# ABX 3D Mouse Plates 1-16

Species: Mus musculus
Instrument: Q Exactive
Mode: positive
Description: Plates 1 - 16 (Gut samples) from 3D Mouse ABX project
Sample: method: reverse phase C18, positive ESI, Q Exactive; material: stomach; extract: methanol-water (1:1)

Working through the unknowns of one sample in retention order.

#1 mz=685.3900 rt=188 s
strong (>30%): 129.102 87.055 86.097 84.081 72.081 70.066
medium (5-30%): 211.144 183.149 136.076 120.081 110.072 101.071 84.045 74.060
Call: Low-mass fragments fit 136.076 C8H10NO+, 129.102 C6H13N2O+, 120.081 C8H10N+, 110.072 C5H8N3+, 101.071 C4H9N2O+, 87.055 C3H7N2O+, 86.097 C5H12N+, 84.081 C5H10N+, 84.045 C4H6NO+, 74.060 C3H8NO+, 72.081 C4H10N+, 70.066 C4H8N+. Candidate ion formulas, none certain: C34H57N2O12+ 0.19. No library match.

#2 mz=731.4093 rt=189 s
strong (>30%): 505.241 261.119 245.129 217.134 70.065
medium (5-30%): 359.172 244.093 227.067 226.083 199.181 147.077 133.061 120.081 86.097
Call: Best ion formula, uncertain: C35H55N8O9+. Confidence 0.65.
Peak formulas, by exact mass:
- 70.065 C4H8N+
- 86.097 C5H12N+
- 120.081 C8H10N+
- 133.061 C4H9N2O3+
- 147.077 C5H11N2O3+
- 199.181 C11H23N2O+
- 217.134 C13H17N2O+
- 226.083 C9H12N3O4+
- 227.067 C9H11N2O5+
- 244.093 C9H14N3O5+
- 245.129 C14H17N2O2+
- 261.119 C9H17N4O5+
- 505.241 C23H33N6O7+

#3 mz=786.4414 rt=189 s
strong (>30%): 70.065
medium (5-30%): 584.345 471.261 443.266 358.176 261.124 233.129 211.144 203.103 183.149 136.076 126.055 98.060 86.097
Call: Likely formula C39H59N7O10 ([M+H]+, ion C39H60N7O10+). Confidence 0.80.
Peak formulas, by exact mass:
- 70.065 C4H8N+
- 86.097 C5H12N+
- 98.060 C5H8NO+
- 126.055 C6H8NO2+
- 136.076 C8H10NO+
- 183.149 C10H19N2O+
- 203.103 C8H15N2O4+
- 211.144 C11H19N2O2+
- 233.129 C13H17N2O2+
- 261.124 C14H17N2O3+
- 358.176 C19H24N3O4+

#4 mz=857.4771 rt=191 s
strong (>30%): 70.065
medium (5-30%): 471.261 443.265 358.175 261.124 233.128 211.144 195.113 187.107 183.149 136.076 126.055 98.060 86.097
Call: Likely formula C42H64N8O11 ([M+H]+, ion C42H65N8O11+). Confidence 0.81.
Peak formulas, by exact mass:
- 70.065 C4H8N+
- 86.097 C5H12N+
- 98.060 C5H8NO+
- 126.055 C6H8NO2+
- 136.076 C8H10NO+
- 183.149 C10H19N2O+
- 195.113 C10H15N2O2+
- 211.144 C11H19N2O2+
- 233.128 C13H17N2O2+
- 261.124 C14H17N2O3+

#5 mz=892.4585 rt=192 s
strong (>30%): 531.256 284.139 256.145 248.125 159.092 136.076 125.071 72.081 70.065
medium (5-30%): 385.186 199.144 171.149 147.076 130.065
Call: [M+H]+ of C44H61N9O11; probably CC(C)C(N)C(=O)NC(C(=O)NC(Cc1ccc(O)cc1)C(=O)N1CCCC1C(=O)NC(Cc1c[nH]c2ccccc12)C(=O)NC(C(=O)NC(CCC(N)=O)C(=O)O)C(C)O)C(C)C or a near isomer. Confidence 0.77.
Structure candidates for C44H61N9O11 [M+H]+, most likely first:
- CC(C)C(N)C(=O)NC(C(=O)NC(Cc1ccc(O)cc1)C(=O)N1CCCC1C(=O)NC(Cc1c[nH]c2ccccc12)C(=O)NC(C(=O)NC(CCC(N)=O)C(=O)O)C(C)O)C(C)C 0.77
- not listed 0.23
Peak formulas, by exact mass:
- 70.065 C4H8N+
- 72.081 C4H10N+
- 125.071 C6H9N2O+
- 130.065 C9H8N+
- 136.076 C8H10NO+
- 147.076 C5H11N2O3+
- 159.092 C10H11N2+
- 171.149 C9H19N2O+
- 199.144 C10H19N2O2+
- 248.125 C9H18N3O5+
- 256.145 C15H18N3O+
- 284.139 C16H18N3O2+

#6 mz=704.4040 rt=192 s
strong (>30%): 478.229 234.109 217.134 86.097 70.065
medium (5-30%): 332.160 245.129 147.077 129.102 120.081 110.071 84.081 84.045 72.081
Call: Low-mass fragments fit 147.077 C5H11N2O3+, 129.102 C6H13N2O+, 120.081 C8H10N+, 110.071 C5H8N3+, 86.097 C5H12N+, 84.081 C5H10N+, 84.045 C4H6NO+, 72.081 C4H10N+, 70.065 C4H8N+. No formula scored well. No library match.

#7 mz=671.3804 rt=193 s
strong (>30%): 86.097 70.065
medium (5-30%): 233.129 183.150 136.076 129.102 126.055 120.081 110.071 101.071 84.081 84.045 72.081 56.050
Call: Low-mass fragments fit 136.076 C8H10NO+, 129.102 C6H13N2O+, 126.055 C6H8NO2+, 120.081 C8H10N+, 110.071 C5H8N3+, 101.071 C4H9N2O+, 86.097 C5H12N+, 84.081 C5H10N+, 84.045 C4H6NO+, 72.081 C4H10N+, 70.065 C4H8N+, 56.050 C3H6N+. No formula scored well. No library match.

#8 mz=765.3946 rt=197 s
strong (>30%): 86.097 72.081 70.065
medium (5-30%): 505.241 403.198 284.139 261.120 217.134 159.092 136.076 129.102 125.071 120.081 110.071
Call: Best ion formula, uncertain: C38H53N8O9+. Confidence 0.58.
Peak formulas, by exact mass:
- 70.065 C4H8N+
- 72.081 C4H10N+
- 86.097 C5H12N+
- 110.071 C5H8N3+
- 120.081 C8H10N+
- 125.071 C6H9N2O+
- 129.102 C6H13N2O+
- 136.076 C8H10NO+
- 159.092 C10H11N2+
- 217.134 C13H17N2O+
- 284.139 C16H18N3O2+
- 505.241 C23H33N6O7+

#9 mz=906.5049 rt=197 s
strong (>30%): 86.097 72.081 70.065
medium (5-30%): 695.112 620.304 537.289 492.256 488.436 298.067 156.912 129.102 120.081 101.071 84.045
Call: Low-mass fragments fit 129.102 C6H13N2O+, 120.081 C8H10N+, 101.071 C4H9N2O+, 86.097 C5H12N+, 84.045 C4H6NO+, 72.081 C4H10N+, 70.065 C4H8N+. No formula scored well. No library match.

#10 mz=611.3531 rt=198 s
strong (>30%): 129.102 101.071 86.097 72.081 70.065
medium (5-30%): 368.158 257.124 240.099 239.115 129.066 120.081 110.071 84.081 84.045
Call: Low-mass fragments fit 129.102 C6H13N2O+, 129.066 C5H9N2O2+, 120.081 C8H10N+, 110.071 C5H8N3+, 101.071 C4H9N2O+, 86.097 C5H12N+, 84.081 C5H10N+, 84.045 C4H6NO+, 72.081 C4H10N+, 70.065 C4H8N+. No formula scored well. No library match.

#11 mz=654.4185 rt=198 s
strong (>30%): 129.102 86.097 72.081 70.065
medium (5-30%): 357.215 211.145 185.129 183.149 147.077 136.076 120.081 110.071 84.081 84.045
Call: Likely formula C31H55N7O8 ([M+H]+, ion C31H56N7O8+). Confidence 0.87.
Peak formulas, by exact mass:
- 70.065 C4H8N+
- 72.081 C4H10N+
- 84.045 C4H6NO+
- 84.081 C5H10N+
- 86.097 C5H12N+
- 110.071 C5H8N3+
- 120.081 C8H10N+
- 129.102 C6H13N2O+
- 136.076 C8H10NO+
- 147.077 C5H11N2O3+
- 183.149 C10H19N2O+
- 185.129 C9H17N2O2+
- 211.145 C11H19N2O2+

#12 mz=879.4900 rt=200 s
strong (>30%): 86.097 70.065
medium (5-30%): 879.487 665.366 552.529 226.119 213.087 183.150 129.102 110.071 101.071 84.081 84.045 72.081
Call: Low-mass fragments fit 129.102 C6H13N2O+, 110.071 C5H8N3+, 101.071 C4H9N2O+, 86.097 C5H12N+, 84.081 C5H10N+, 84.045 C4H6NO+, 72.081 C4H10N+, 70.065 C4H8N+. No formula scored well. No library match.

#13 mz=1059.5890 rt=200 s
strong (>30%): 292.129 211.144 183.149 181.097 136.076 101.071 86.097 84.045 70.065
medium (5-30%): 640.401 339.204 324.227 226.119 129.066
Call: Low-mass fragments fit 136.076 C8H10NO+, 129.066 C5H9N2O2+, 101.071 C4H9N2O+, 86.097 C5H12N+, 84.045 C4H6NO+, 70.065 C4H8N+. No formula scored well. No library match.

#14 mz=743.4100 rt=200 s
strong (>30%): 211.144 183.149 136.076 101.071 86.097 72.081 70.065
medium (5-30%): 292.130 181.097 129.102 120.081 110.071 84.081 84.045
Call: Low-mass fragments fit 136.076 C8H10NO+, 129.102 C6H13N2O+, 120.081 C8H10N+, 110.071 C5H8N3+, 101.071 C4H9N2O+, 86.097 C5H12N+, 84.081 C5H10N+, 84.045 C4H6NO+, 72.081 C4H10N+, 70.065 C4H8N+. No formula scored well. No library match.

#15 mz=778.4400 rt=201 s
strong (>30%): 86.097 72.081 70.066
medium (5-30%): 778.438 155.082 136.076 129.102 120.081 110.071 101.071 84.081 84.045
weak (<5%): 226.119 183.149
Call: Low-mass fragments fit 155.082 C7H11N2O2+, 136.076 C8H10NO+, 129.102 C6H13N2O+, 120.081 C8H10N+, 110.071 C5H8N3+, 101.071 C4H9N2O+, 86.097 C5H12N+, 84.081 C5H10N+, 84.045 C4H6NO+, 72.081 C4H10N+, 70.066 C4H8N+. No formula scored well. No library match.

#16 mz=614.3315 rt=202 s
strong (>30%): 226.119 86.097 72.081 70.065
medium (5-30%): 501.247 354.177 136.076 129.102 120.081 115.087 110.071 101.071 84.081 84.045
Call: Low-mass fragments fit 136.076 C8H10NO+, 129.102 C6H13N2O+, 120.081 C8H10N+, 115.087 C5H11N2O+, 110.071 C5H8N3+, 101.071 C4H9N2O+, 86.097 C5H12N+, 84.081 C5H10N+, 84.045 C4H6NO+, 72.081 C4H10N+, 70.065 C4H8N+. No formula scored well. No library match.

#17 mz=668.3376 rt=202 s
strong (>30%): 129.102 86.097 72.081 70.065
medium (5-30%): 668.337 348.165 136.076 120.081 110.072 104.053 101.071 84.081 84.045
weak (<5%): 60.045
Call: Low-mass fragments fit 136.076 C8H10NO+, 129.102 C6H13N2O+, 120.081 C8H10N+, 110.072 C5H8N3+, 101.071 C4H9N2O+, 86.097 C5H12N+, 84.081 C5H10N+, 84.045 C4H6NO+, 72.081 C4H10N+, 70.065 C4H8N+. No formula scored well. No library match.

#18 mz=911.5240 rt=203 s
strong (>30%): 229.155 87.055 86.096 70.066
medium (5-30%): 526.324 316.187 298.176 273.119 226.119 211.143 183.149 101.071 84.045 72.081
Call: Low-mass fragments fit 101.071 C4H9N2O+, 87.055 C3H7N2O+, 86.096 C5H12N+, 84.045 C4H6NO+, 72.081 C4H10N+, 70.066 C4H8N+. No formula scored well. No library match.

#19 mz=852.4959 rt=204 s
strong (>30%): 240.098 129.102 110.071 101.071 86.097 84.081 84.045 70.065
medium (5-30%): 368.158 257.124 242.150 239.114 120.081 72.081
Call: Low-mass fragments fit 129.102 C6H13N2O+, 120.081 C8H10N+, 110.071 C5H8N3+, 101.071 C4H9N2O+, 86.097 C5H12N+, 84.081 C5H10N+, 84.045 C4H6NO+, 72.081 C4H10N+, 70.065 C4H8N+. No formula scored well. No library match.

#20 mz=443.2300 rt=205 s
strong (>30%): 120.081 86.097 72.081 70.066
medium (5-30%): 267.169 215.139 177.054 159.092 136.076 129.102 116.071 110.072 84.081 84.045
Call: Low-mass fragments fit 159.092 C10H11N2+, 136.076 C8H10NO+, 129.102 C6H13N2O+, 120.081 C8H10N+, 116.071 C5H10NO2+, 110.072 C5H8N3+, 86.097 C5H12N+, 84.081 C5H10N+, 84.045 C4H6NO+, 72.081 C4H10N+, 70.066 C4H8N+. No formula scored well. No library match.

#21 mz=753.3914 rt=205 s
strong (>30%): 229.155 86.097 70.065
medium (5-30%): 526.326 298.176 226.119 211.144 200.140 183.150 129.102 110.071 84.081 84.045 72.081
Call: Likely formula C35H54N8O9 ([M+Na]+, ion C35H54N8NaO9+). This ion alone may not settle the call. Confidence 0.71.
Peak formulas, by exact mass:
- 70.065 C4H8N+
- 72.081 C4H10N+
- 84.045 C4H6NO+
- 84.081 C5H10N+
- 86.097 C5H12N+
- 110.071 C5H8N3+
- 129.102 C6H13N2O+
- 183.150 C10H19N2O+
- 200.140 C9H18N3O2+
- 211.144 C11H19N2O2+
- 226.119 C10H16N3O3+
- 229.155 C11H21N2O3+

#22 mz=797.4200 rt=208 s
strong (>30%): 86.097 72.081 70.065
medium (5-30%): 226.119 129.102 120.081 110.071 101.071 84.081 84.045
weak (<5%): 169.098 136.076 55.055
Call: Low-mass fragments fit 120.081 C8H10N+, 110.071 C5H8N3+, 101.071 C4H9N2O+, 86.097 C5H12N+, 84.081 C5H10N+, 84.045 C4H6NO+, 72.081 C4H10N+, 70.065 C4H8N+. No formula scored well. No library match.

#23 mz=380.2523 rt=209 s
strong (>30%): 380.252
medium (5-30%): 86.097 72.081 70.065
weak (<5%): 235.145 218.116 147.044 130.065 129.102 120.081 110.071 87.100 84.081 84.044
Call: Likely formula C18H35N3O4 ([M+Na]+, ion C18H35N3NaO4+). This ion alone may not settle the call. Confidence 0.86.
Peak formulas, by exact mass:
- 70.065 C4H8N+
- 72.081 C4H10N+
- 84.044 C4H6NO+
- 84.081 C5H10N+
- 86.097 C5H12N+
- 110.071 C5H8N3+
- 120.081 C8H10N+
- 129.102 C6H13N2O+
- 130.065 C9H8N+
- 147.044 C9H7O2+
- 218.116 C11H17NNaO2+
- 380.252 C18H35N3NaO4+ precursor

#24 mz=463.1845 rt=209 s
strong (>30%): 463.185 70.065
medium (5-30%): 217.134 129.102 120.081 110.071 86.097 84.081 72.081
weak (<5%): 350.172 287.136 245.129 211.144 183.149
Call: [M+Na]+ of C24H28N2O6; best candidate, uncertain: Diferuloyl putrescine, COc1cc(C=CC(=O)NCCCCNC(=O)C=Cc2ccc(O)c(OC)c2)ccc1O. Class: Cinnamic acids and derivatives. Confidence 0.65.
Structure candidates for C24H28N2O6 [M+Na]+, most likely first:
- Diferuloyl putrescine, COc1cc(C=CC(=O)NCCCCNC(=O)C=Cc2ccc(O)c(OC)c2)ccc1O 0.65
- COc1ccc(C=CC(=O)NCCCCNC(=O)C=Cc2ccc(OC)c(O)c2)cc1O 0.05
- not listed 0.30
Peak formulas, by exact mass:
- 70.065 C4H8N+
- 72.081 C4H10N+
- 84.081 C5H10N+
- 86.097 C5H12N+
- 120.081 C8H10N+
- 129.102 C6H13N2O+
- 183.149 C10H19N2O+
- 211.144 C11H19N2O2+
- 217.134 C13H17N2O+
- 245.129 C14H17N2O2+
- 287.136 C14H20N2NaO3+
- 350.172 C20H25NNaO3+
- 463.185 C24H28N2NaO6+ precursor

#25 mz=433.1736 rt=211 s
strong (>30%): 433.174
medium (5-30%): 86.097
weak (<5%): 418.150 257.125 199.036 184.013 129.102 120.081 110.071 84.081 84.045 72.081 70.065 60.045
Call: Best ion formula, uncertain: C23H26N2NaO5+. Confidence 0.70.
Peak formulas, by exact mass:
- 60.045 C2H6NO+
- 70.065 C4H8N+
- 72.081 C4H10N+
- 84.045 C4H6NO+
- 84.081 C5H10N+
- 86.097 C5H12N+
- 120.081 C8H10N+
- 129.102 C6H13N2O+
- 199.036 C10H8NaO3+
- 257.125 C12H19NO5+•
- 433.174 C23H26N2NaO5+ precursor

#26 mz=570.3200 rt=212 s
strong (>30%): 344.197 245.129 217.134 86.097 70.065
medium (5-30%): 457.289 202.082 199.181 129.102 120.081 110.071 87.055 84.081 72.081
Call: Low-mass fragments fit 129.102 C6H13N2O+, 120.081 C8H10N+, 110.071 C5H8N3+, 87.055 C3H7N2O+, 86.097 C5H12N+, 84.081 C5H10N+, 72.081 C4H10N+, 70.065 C4H8N+. Candidate ion formulas, none certain: C28H48N3O7S+ 0.11. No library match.

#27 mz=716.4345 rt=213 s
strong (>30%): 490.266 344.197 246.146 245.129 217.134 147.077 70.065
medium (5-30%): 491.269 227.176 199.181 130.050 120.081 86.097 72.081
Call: Likely formula C36H57N7O8 ([M+H]+, ion C36H58N7O8+). Class: Polypeptides. Confidence 0.89.
Peak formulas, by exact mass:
- 70.065 C4H8N+
- 72.081 C4H10N+
- 86.097 C5H12N+
- 120.081 C8H10N+
- 130.050 C5H8NO3+
- 147.077 C5H11N2O3+
- 199.181 C11H23N2O+
- 217.134 C13H17N2O+
- 227.176 C12H23N2O2+
- 245.129 C14H17N2O2+
- 246.146 C11H16N7+
- 344.197 C19H26N3O3+
- 490.266 C24H36N5O6+

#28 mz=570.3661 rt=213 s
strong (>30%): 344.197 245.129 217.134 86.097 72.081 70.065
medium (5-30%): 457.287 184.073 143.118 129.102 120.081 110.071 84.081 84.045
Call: Low-mass fragments fit 129.102 C6H13N2O+, 120.081 C8H10N+, 110.071 C5H8N3+, 86.097 C5H12N+, 84.081 C5H10N+, 84.045 C4H6NO+, 72.081 C4H10N+, 70.065 C4H8N+. No formula scored well. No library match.

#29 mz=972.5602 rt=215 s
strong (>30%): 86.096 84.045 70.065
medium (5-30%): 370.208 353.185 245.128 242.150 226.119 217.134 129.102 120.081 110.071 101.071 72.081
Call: Low-mass fragments fit 120.081 C8H10N+, 110.071 C5H8N3+, 101.071 C4H9N2O+, 86.096 C5H12N+, 84.045 C4H6NO+, 72.081 C4H10N+, 70.065 C4H8N+. No formula scored well. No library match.
